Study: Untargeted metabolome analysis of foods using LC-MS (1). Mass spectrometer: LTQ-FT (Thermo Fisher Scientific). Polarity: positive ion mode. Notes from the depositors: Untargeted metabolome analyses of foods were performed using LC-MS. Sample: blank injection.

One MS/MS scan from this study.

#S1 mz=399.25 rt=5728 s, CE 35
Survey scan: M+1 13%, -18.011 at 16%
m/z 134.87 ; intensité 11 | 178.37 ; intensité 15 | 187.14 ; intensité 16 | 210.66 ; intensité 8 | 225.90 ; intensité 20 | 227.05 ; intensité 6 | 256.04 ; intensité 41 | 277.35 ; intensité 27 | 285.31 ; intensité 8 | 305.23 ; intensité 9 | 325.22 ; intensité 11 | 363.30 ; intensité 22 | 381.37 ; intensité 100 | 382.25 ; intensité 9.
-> Tentative composition C25H35O4+. This spectrum alone may not be enough to confirm it.
